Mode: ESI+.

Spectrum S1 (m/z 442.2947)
    285.1485	28% C18H21O3+
    247.1700	17% C16H23O2+
    229.0866	21% C14H13O3+
    191.1065	24% C12H15O2+
    185.1539	48% C11H21O2+
    163.1117	37% C11H15O+
    155.1432	44% C10H19O+
    123.1171	13% C9H15+
    107.0496	100% C7H7O+
    103.0393	28% C4H7O3+
Annotation: Likely formula C27H36O4 ([M+NH4]+, ion C27H40NO4+). RT 11.1 min.

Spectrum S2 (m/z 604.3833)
    353.2098	5%
    263.1643	58% C16H23O3+ (*CCOC(=O)CCc1cc(C)c(O)c(C(C)(C)C)c1)
    219.1385	6% C14H19O2+ (*C(=O)CCc1cc(C)c(O)c(C(C)(C)C)c1)
    207.1017	49% C12H15O3+
    177.1275	100% C12H17O+ (*Cc1cc(C)c(O)c(C(C)(C)C)c1)
    163.0755	12% C10H11O2+
    121.0651	15% C8H9O+
    87.0447	31% C4H7O2+
Annotation: Likely Cc1cc(CCC(=O)OCCOCCOCCOC(=O)CCc2cc(C)c(O)c(C(C)(C)C)c2)cc(C(C)(C)C)c1O (C34H50O8, [M+NH4]+). Likely class: Benzene and substituted derivatives. RT 11.3 min.
Possible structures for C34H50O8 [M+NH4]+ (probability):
  Cc1cc(CCC(=O)OCCOCCOCCOC(=O)CCc2cc(C)c(O)c(C(C)(C)C)c2)cc(C(C)(C)C)c1O, p=0.84
  other, p=0.16

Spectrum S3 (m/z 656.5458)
    481.4254	19% C30H57O4+
    467.4107	45% C29H55O4+
    467.3663	18%
    439.3420	54% C26H47O5+
    411.3113	59% C24H43O5+
    383.2801	45% C22H39O5+
    109.1016	71% C8H13+
    95.0861	100% C7H11+
    85.1018	20% C6H13+
    81.0705	50% C6H9+
Annotation: Best ion formula, uncertain: C38H74NO7+. RT 11.4 min.

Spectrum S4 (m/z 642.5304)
    495.4408	100% C31H59O4+
    425.3259	39%
    397.2945	85%
    369.2634	33%
    123.1170	15% C9H15+
    109.1015	25% C8H13+
    95.0860	42% C7H11+
    85.1018	20% C6H13+
    85.0654	22% C5H9O+
    81.0705	24% C6H9+
Annotation: Best ion formula, uncertain: C37H72NO7+. RT 11.5 min.

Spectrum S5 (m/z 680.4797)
    663.4539	25% C42H64O4P+ (loss of NH3)
    607.3910	46% C38H56O4P+ (loss of C4H11N)
    551.3282	53% C34H48O4P+
    495.2660	100% C30H40O4P+
    439.2034	62% C26H32O4P+
    383.1401	33%
    327.0775	16%
Annotation: Likely Tris(2,4-di-tert-butylphenyl)phosphate, CC(C)(C)c1ccc(OP(=O)(Oc2ccc(C(C)(C)C)cc2C(C)(C)C)Oc2ccc(C(C)(C)C)cc2C(C)(C)C)c(C(C)(C)C)c1 (C42H63O4P, [M+NH4]+). Likely class: Organic phosphoric acids and derivatives. RT 11.8 min.
Possible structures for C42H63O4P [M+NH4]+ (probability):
  Tris(2,4-di-tert-butylphenyl)phosphate, CC(C)(C)c1ccc(OP(=O)(Oc2ccc(C(C)(C)C)cc2C(C)(C)C)Oc2ccc(C(C)(C)C)cc2C(C)(C)C)c(C(C)(C)C)c1, p=0.83
  other, p=0.17

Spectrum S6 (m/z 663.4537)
    663.4509	6% precursor
    607.3925	26% C38H56O4P+ (loss of C4H8)
    551.3289	52% C34H48O4P+
    495.2661	100% C30H40O4P+
    439.2039	61% C26H32O4P+
    383.1413	43% C22H24O4P+
    327.0785	27% C18H16O4P+
Annotation: Likely Tris(2,4-di-tert-butylphenyl)phosphate, CC(C)(C)c1ccc(OP(=O)(Oc2ccc(C(C)(C)C)cc2C(C)(C)C)Oc2ccc(C(C)(C)C)cc2C(C)(C)C)c(C(C)(C)C)c1 (C42H63O4P, [M+H]+). Likely class: Organic phosphoric acids and derivatives. RT 11.8 min.
Possible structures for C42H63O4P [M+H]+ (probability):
  Tris(2,4-di-tert-butylphenyl)phosphate, CC(C)(C)c1ccc(OP(=O)(Oc2ccc(C(C)(C)C)cc2C(C)(C)C)Oc2ccc(C(C)(C)C)cc2C(C)(C)C)c(C(C)(C)C)c1, p=0.77
  tris(3,5-ditert-butylphenyl) phosphate, CC(C)(C)c1cc(OP(=O)(Oc2cc(C(C)(C)C)cc(C(C)(C)C)c2)Oc2cc(C(C)(C)C)cc(C(C)(C)C)c2)cc(C(C)(C)C)c1, p=0.04
  other, p=0.19

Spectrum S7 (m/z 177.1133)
    177.1134	100% precursor
    160.0869	11% C9H10N3+ (loss of NH3)
    150.1027	13% C8H12N3+ (loss of HCN)
    137.0948	13% C7H11N3+•
    136.0860	39%
    135.0761	18%
    134.0714	17% C7H8N3+ (loss of C2H5N)
    122.0715	16% C6H8N3+ (loss of C3H5N)
    109.0768	16% C6H9N2+ (loss of C3H4N2)
    95.0611	23% C5H7N2+ (loss of C4H6N2)
Annotation: Composition C9H13N4+; not identified further. RT 11.8 min.

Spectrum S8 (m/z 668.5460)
    521.4573	83% C33H61O4+
    425.3260	31% C25H45O5+
    423.3104	51% C25H43O5+
    397.2950	100% C23H41O5+
    187.0967	25% C9H15O4+
    135.1171	30% C10H15+
    121.1014	36% C9H13+
    109.1016	28% C8H13+
    95.0860	48% C7H11+
    81.0706	44% C6H9+
Annotation: Best ion formula, uncertain: C39H74NO7+. RT 11.9 min.

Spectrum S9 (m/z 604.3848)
    263.1643	61% C16H23O3+ (*CCOC(=O)CCc1cc(C)c(O)c(C(C)(C)C)c1)
    227.1280	5% C12H19O4+
    219.1385	7% C14H19O2+ (*C(=O)CCc1cc(C)c(O)c(C(C)(C)C)c1)
    207.1016	62% C12H15O3+
    177.1275	100% C12H17O+ (*Cc1cc(C)c(O)c(C(C)(C)C)c1)
    163.0757	10% C10H11O2+
    121.0650	17% C8H9O+
    87.0447	33% C4H7O2+
Annotation: Likely Cc1cc(CCC(=O)OCCOCCOCCOC(=O)CCc2cc(C)c(O)c(C(C)(C)C)c2)cc(C(C)(C)C)c1O (C34H50O8, [M+NH4]+). Likely class: Benzene and substituted derivatives. RT 12.0 min.
Possible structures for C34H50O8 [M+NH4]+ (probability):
  Cc1cc(CCC(=O)OCCOCCOCCOC(=O)CCc2cc(C)c(O)c(C(C)(C)C)c2)cc(C(C)(C)C)c1O, p=0.84
  other, p=0.16

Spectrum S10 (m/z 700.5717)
    665.5361	51% C40H73O7+ (loss of H2O + NH3)
    495.4422	43% C31H59O4+
    483.3674	36%
    455.3369	43% C26H47O6+
    427.3040	42%
    227.1279	100% C12H19O4+
    213.1120	45% C11H17O4+
    125.0964	38% C8H13O+
    97.1017	40% C7H13+
    95.0860	44% C7H11+
Annotation: Best ion formula, uncertain: C40H78NO8+. RT 12.0 min.

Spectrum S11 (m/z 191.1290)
    191.1296	84% precursor
    174.1030	16% C10H12N3+ (loss of NH3)
    150.1029	30% C8H12N3+ (loss of C2H3N)
    150.0861	24%
    149.0821	100% C7H9N4+ (loss of C3H6)
    148.0868	19% C8H10N3+ (loss of C2H5N)
    141.0535	15%
    109.0765	26% C6H9N2+ (loss of C4H6N2)
    108.9046	16%
    97.0764	15% C5H9N2+ (loss of C5H6N2)
Annotation: Likely formula C10H14N4 ([M+H]+, ion C10H15N4+). RT 12.4 min.

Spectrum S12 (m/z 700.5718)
    537.4874	100%
    455.3353	25%
    441.3222	36% C25H45O6+
    213.1123	41% C11H17O4+
    185.0809	31% C9H13O4+
    111.0442	22% C6H7O2+
    109.1015	23% C8H13+
    95.0861	42% C7H11+
    83.0862	27% C6H11+
    81.0705	30% C6H9+
Annotation: Composition C40H78NO8+; not identified further. RT 12.5 min.

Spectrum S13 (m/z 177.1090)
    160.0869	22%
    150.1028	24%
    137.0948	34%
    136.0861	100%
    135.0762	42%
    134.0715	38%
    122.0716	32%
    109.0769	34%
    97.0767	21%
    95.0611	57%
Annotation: Unknown. RT 12.7 min.

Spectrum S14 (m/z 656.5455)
    509.4564	100% C32H61O4+
    411.3102	69%
    397.2953	72% C23H41O5+
    123.1166	14% C9H15+
    113.0598	16% C6H9O2+
    109.1015	20% C8H13+
    95.0859	39% C7H11+
    85.1018	18% C6H13+
    85.0654	16% C5H9O+
    81.0705	25% C6H9+
Annotation: Best ion formula, uncertain: C38H74NO7+. RT 13.0 min.

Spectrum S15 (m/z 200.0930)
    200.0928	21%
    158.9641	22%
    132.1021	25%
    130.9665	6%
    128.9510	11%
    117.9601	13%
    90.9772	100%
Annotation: Composition C10H10N5+; not identified further. A better scan would help confirm this. Some main peaks are unassigned, so the spectrum may be mixed. RT 13.1 min.

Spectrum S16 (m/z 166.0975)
    166.0977	37% precursor
    149.0825	8%
    142.9672	16%
    125.0826	43%
    125.0716	13% C6H9N2O+ (loss of C2H3N)
    124.9777	7%
    124.0872	100% C6H10N3+ (loss of C2H2O)
    115.9645	23%
    113.9639	6%
    102.0224	7%
Annotation: Likely formula C8H11N3O ([M+H]+, ion C8H12N3O+). RT 13.1 min.
Possible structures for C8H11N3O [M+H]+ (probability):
  1-(4,6-dimethyl-1,3,5-triazin-2-yl)propan-2-one, CC(=O)Cc1nc(C)nc(C)n1, p=0.09
  N-(4,6-dimethylpyrimidin-2-yl)acetamide, CC(=O)Nc1nc(C)cc(C)n1, p=0.05
  other, p=0.86

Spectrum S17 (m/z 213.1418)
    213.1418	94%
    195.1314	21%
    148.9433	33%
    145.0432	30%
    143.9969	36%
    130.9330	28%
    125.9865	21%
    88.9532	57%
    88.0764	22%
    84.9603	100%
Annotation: Precursor loses H2O to 195.1314. RT 13.1 min.

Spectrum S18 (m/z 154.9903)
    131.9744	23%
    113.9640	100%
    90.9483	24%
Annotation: Likely inorganic or metal-containing ion. RT 13.7 min.

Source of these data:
Mass spectrometer: Q Exactive
Run details: run type: blank
Dataset: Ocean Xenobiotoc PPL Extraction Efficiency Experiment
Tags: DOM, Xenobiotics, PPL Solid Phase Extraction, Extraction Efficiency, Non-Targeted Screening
